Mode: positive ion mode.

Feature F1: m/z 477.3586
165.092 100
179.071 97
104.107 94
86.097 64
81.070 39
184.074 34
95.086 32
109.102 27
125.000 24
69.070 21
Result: Fragments with one fitting formula: 109.102 C8H13+, 104.107 C5H14NO+, 95.086 C7H11+, 86.097 C5H12N+, 81.070 C6H9+, 69.070 C5H9+. Observed at 305 s.

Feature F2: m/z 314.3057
296.296 100 C19H38NO+ loss of H2O
297.299 23
266.285 13 C18H36N+ loss of CH4O2
187.113 11
278.285 11 C19H36N+ loss of 2 H2O
57.070 10 C4H9+
95.086 10 C7H11+
81.070 10 C6H9+
56.050 9 C3H6N+
67.055 8 C5H7+
Result: Tentatively 3-aminononadec-5-ene-1,4-diol, CCCCCCCCCCCCCC=CC(O)C(N)CCO or a related isomer (C19H39NO2, [M+H]+). Estimated probability 0.51. Observed at 307 s.

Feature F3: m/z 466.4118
89.060 100
133.087 47
71.086 27 C5H11+
239.149 25 C10H23O6+
57.070 24 C4H9+
85.102 20 C6H13+
95.086 10 C7H11+
177.113 10
81.070 9 C6H9+
83.086 9 C6H11+
Result: Tentatively CCCCCCCCCCCCCCCOCCOCCOCCOCCOCCO or a related isomer (C25H52O6, [M+NH4]+). Likely class: Organooxygen compounds. Estimated probability 0.54. Observed at 350 s.
Structure candidates for C25H52O6 [M+NH4]+, most likely first: CCCCCCCCCCCCCCCOCCOCCOCCOCCOCCO 0.54; other 0.46

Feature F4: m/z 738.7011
292.300 100 C20H38N+
310.311 21 C20H40NO+
293.304 21
280.300 13 C19H38N+
184.074 8
60.045 8 C2H6NO+
95.086 6 C7H11+
82.065 5 C5H8N+
311.314 5
81.070 5 C6H9+
Result: Tentatively the lipid Cer 46:1;O4 (C46H91NO5, [M+H]+). Estimated probability 0.60. Observed at 377 s.

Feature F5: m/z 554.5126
236.238 100 C16H30N+
264.269 25 C18H34N+
237.241 19
224.238 12 C15H30N+
282.280 11 C18H36NO+
60.045 10 C2H6NO+
254.249 10 C16H32NO+
265.272 8
82.065 7 C5H8N+
536.507 5 C34H66NO3+ loss of H2O
Result: Ion C34H68NO4+, likely [M+H]+ of C34H67NO4; structure open. Likely class: Sphingolipids. Estimated probability 0.98. Observed at 366 s.

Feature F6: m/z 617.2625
299.140 100 C17H19N2O3+
264.269 33
297.124 26 C17H17N2O3+
300.143 16
286.132 11 C16H18N2O3+•
301.156 7 C17H21N2O3+
250.253 6
584.262 5
298.128 4
81.070 4 C6H9+
Result: Tentative composition C33H37N4O8+. Likely class: Tetrapyrroles and derivatives. Estimated probability 0.70. Observed at 358 s.

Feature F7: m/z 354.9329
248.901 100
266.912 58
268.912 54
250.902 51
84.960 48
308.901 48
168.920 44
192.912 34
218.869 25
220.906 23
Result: Likely inorganic or metal-containing ion. Estimated probability 0.80. Observed at 466 s.

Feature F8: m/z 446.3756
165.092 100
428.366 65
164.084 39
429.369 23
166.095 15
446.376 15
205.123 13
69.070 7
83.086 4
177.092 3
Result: Losses from the precursor: H2O to 428.366. Ranked ion formulas (unconfirmed): C27H48N3O2+ 0.89. The first would be C27H47N3O2 as [M+H]+. If C27H48N3O2+: fragments: 428.366 C27H46N3O+, 205.123 C13H17O2+, 165.092 C10H13O2+, 69.070 C5H9+. Observed at 358 s.

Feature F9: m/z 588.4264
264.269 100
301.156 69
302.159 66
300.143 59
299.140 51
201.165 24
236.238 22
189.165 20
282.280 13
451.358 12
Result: No confident match or formula. Observed at 359 s.

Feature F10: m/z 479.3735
57.071 100 C4H9+
71.086 98 C5H11+
127.076 98 C7H11O2+
129.055 91 C6H9O3+
85.101 69 C6H13+
95.086 60 C7H11+
81.070 54 C6H9+
109.102 47 C8H13+
101.060 45 C5H9O2+
69.070 42 C5H9+
Result: Tentative composition C29H51O5+. Likely class: Prenol lipids. This scan alone may not settle the call. Estimated probability 0.86. Observed at 364 s.

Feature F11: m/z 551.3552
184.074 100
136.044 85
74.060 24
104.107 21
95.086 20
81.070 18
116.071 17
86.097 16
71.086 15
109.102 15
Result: Fragments with one fitting formula: 116.071 C5H10NO2+, 109.102 C8H13+, 104.107 C5H14NO+, 95.086 C7H11+, 86.097 C5H12N+, 81.070 C6H9+, 74.060 C3H8NO+, 71.086 C5H11+. Observed at 337 s.

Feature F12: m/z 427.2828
149.097 100 C10H13O+
85.029 56 C4H5O2+
189.128 53 C13H17O+
427.282 37 C25H40NaO4+ precursor
165.091 22 C10H13O2+
175.112 14 C12H15O+
95.086 14 C7H11+
119.086 11 C9H11+
81.070 11 C6H9+
109.102 10 C8H13+
Result: Likely methyl (3alpha)-3-hydroxy-12-oxocholan-24-oate, COC(=O)CCC(C)C1CCC2C3CCC4CC(O)CCC4(C)C3CC(=O)C12C or a close isomer (C25H40O4, [M+Na]+). Likely class: Steroids and steroid derivatives. This ion alone may not settle the call. Estimated probability 0.74. Observed at 315 s.

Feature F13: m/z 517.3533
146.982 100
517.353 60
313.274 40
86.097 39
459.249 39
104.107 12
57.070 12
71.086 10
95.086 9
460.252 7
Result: Fragments with one fitting formula: 104.107 C5H14NO+, 95.086 C7H11+, 86.097 C5H12N+, 71.086 C5H11+, 57.070 C4H9+. Observed at 303 s.

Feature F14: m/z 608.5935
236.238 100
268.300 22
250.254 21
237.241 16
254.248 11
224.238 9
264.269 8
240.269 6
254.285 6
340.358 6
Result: Unknown. Observed at 355 s.

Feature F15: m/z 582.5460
264.269 100 C18H34N+
282.280 21 C18H36NO+
265.272 20
252.269 13 C17H34N+
60.045 7 C2H6NO+
95.086 6 C7H11+
564.573 5
81.070 4 C6H9+
82.065 4 C5H8N+
109.102 4
Result: Probably Cer 36:1;O3, C36H71NO4, as [M+H]+. Estimated probability 0.89. Observed at 385 s.

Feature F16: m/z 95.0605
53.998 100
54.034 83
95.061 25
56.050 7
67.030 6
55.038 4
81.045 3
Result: The ion is C5H7N2+. Observed at 415 s.

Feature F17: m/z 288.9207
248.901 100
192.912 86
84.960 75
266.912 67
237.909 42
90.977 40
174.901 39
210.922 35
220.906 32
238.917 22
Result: Likely inorganic or metal-containing ion. Estimated probability 0.80. Observed at 493 s.

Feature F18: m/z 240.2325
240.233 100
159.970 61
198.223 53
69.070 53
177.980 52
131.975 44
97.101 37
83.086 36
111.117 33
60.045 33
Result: The ion is C15H30NO+. Observed at 465 s.

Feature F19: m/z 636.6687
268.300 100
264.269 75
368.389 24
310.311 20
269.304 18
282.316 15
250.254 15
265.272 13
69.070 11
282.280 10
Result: Ranked ion formulas (unconfirmed): C42H86NO2+ 0.81. The first would be C42H85NO2 as [M+H]+. If C42H86NO2+: assigned ions: 368.389 C24H50NO+, 310.311 C20H40NO+, 282.316 C19H40N+, 282.280 C18H36NO+, 268.300 C18H38N+, 264.269 C18H34N+, 250.254 C17H32N+, 69.070 C5H9+. Observed at 385 s.

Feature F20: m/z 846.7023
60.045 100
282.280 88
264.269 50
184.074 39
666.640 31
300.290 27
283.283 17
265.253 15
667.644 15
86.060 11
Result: Losses from the precursor: C6H12O6 to 666.640. Fragments with one fitting formula: 86.060 C4H8NO+, 60.045 C2H6NO+. Observed at 400 s.

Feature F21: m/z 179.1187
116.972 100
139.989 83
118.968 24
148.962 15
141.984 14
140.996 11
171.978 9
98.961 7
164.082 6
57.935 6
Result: Tentative composition C10H15N2O+. Some main peaks are unassigned, so the spectrum may be mixed. Observed at 451 s.

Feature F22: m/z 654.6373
60.045 100 C2H6NO+
299.140 64
282.280 50 C18H36NO+
95.086 48 C7H11+
266.285 47 C18H36N+
314.288 45
264.269 36 C18H34N+
81.070 35 C6H9+
61.011 33
300.290 28 C18H38NO2+
Result: Tentatively the lipid Cer 41:0;O3 (C41H83NO4, [M+H]+). Estimated probability 0.55. Observed at 354 s.

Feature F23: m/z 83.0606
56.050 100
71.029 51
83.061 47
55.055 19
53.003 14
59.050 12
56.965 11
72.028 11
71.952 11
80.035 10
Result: Ion C4H7N2+, likely [M+H]+ of C4H6N2; structure open. Observed at 504 s.

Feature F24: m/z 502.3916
180.103 100 C10H14NO2+
138.092 24 C8H12NO+
442.369 18 C29H48NO2+ loss of C2H4O2
165.092 16 C10H13O2+
181.106 12
484.380 11 C31H50NO3+ loss of H2O
69.070 10 C5H9+
164.071 9 C9H10NO2+
81.070 7 C6H9+
139.076 6 C8H11O2+
Result: Tentative composition C31H52NO4+. Estimated probability 0.65. Observed at 355 s.

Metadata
Source: Mus musculus
Mass spectrometer: Q-Exactive
Preparation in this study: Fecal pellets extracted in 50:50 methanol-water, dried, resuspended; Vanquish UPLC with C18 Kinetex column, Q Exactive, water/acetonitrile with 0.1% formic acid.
Sample metadata: material: feces
Data set: assorted dataset
Keywords: hypoxia atherosclerosis sleep apnea
MassIVE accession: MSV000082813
